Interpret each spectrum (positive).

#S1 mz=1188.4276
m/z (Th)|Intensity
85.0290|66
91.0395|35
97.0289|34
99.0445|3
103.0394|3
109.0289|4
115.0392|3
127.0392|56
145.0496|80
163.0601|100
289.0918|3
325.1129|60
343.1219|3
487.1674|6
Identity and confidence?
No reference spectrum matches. No confident formula. Low-mass fragments fit 127.0392 C6H7O3+, 97.0289 C5H5O2+, 91.0395 C3H7O3+, 85.0290 C4H5O2+. Observed at 38 s.

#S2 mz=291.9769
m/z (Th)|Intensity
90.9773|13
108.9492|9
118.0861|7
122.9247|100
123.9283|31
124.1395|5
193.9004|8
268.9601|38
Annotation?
Likely inorganic or metal-containing ion. Estimated probability 0.80. Observed at 33 s.

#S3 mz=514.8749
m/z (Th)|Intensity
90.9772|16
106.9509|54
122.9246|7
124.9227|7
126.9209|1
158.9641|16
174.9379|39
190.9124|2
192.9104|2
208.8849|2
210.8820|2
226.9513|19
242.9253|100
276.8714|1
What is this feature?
Likely inorganic or metal-containing ion. Estimated probability 0.80. Observed at 33 s.

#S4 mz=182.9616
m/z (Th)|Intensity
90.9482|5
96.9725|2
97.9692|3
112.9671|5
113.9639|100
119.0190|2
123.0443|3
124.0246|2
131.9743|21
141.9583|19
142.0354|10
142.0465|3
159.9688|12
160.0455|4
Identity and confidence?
Likely inorganic or metal-containing ion. Estimated probability 0.80. Observed at 32 s.

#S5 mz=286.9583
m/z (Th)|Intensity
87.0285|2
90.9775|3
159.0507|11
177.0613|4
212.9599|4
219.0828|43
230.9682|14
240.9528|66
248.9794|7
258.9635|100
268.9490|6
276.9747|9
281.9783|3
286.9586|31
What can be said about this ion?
Likely inorganic or metal-containing ion. Estimated probability 0.80. Observed at 33 s.

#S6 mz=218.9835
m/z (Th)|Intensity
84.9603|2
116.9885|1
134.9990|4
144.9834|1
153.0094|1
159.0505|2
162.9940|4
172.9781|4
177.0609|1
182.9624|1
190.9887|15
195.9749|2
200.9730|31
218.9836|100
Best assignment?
Likely inorganic or metal-containing ion. A better scan would help confirm this. Estimated probability 0.78. Observed at 32 s.

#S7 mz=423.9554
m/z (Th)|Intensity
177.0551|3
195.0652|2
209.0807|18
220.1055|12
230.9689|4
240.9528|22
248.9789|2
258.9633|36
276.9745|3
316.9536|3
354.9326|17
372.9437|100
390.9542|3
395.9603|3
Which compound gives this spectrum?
Likely inorganic or metal-containing ion. Estimated probability 0.80. Observed at 32 s.

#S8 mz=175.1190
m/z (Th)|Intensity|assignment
91.0548|2|
97.0767|1|
98.0602|1|
112.0872|10|C5H10N3+ (loss of CH5NO2)
113.0713|1|
114.1029|2|
115.0867|3|C5H11N2O+ (loss of CH4N2O)
116.0708|76|C5H10NO2+ from *CCCC(N)C(=O)O
119.0493|2|
130.0976|29|C5H12N3O+ (loss of CH3NO)
147.0440|7|
157.1083|6|C6H13N4O+ (loss of H2O)
158.0924|27|C6H12N3O2+ (loss of NH3)
175.1190|100|C6H15N4O2+ (precursor)
Identity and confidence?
Likely Arginine, NC(N)=NCCCC(N)C(=O)O (C6H14N4O2, [M+H]+). Likely class: Carboxylic acids and derivatives. Estimated probability 0.88. Observed at 35 s.
Chance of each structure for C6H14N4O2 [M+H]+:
- Arginine, NC(N)=NCCCC(N)C(=O)O (0.88)
- not listed (0.12)

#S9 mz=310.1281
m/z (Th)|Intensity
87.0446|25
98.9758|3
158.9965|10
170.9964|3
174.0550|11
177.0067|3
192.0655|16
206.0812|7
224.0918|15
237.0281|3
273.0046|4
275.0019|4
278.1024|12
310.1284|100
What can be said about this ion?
Reads as calcium adduct ion (CaC9H24N3O6+). Estimated probability 0.55. Observed at 40 s.

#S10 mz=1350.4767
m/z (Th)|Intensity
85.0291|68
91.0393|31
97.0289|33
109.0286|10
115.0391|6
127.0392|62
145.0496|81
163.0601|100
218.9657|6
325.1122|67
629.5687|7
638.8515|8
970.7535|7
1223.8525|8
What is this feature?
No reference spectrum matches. No confident formula. Low-mass fragments fit 127.0392 C6H7O3+, 115.0391 C5H7O3+, 109.0286 C6H5O2+, 97.0289 C5H5O2+, 91.0393 C3H7O3+, 85.0291 C4H5O2+. Observed at 40 s.

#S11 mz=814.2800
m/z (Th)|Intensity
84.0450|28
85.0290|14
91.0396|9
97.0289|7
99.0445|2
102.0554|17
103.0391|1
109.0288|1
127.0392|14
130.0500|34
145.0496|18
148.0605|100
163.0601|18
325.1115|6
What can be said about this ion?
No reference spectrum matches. No confident formula. Low-mass fragments fit 130.0500 C5H8NO3+, 127.0392 C6H7O3+, 102.0554 C4H8NO2+, 97.0289 C5H5O2+, 91.0396 C3H7O3+, 85.0290 C4H5O2+, 84.0450 C4H6NO+. Often a marker: 84.0450 (glutamate or glutamine fragment); isomers are possible. Observed at 39 s.

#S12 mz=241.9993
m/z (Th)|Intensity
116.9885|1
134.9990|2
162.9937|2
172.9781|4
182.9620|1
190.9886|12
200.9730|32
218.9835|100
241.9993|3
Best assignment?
Likely inorganic or metal-containing ion. Estimated probability 0.80. Observed at 32 s.

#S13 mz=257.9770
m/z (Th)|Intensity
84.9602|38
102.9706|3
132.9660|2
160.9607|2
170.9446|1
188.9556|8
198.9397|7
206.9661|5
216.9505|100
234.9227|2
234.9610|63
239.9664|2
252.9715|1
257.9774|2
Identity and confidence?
Likely inorganic or metal-containing ion. Estimated probability 0.80. Observed at 32 s.

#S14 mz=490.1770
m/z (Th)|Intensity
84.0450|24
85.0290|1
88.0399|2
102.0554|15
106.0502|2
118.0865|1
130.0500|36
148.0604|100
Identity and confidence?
Reads as magnesium adduct ion (MgC17H30N4O11+). Estimated probability 0.56. Observed at 37 s.

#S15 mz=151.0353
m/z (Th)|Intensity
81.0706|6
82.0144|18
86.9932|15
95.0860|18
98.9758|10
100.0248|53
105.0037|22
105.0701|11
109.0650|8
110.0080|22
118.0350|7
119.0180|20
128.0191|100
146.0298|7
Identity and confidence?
Reads as magnesium adduct ion (MgC5H7N2O2+). A better scan would help confirm this. Estimated probability 0.77. Observed at 35 s.

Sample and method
Species: Stachytarpheta cayennensis
Acquired on: Q Exactive
Material: plant
Method: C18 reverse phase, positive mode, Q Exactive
Latitude and longitude as deposited: 21.63 N, 158.05 W
Extract: methanol-water (4:1)
Project: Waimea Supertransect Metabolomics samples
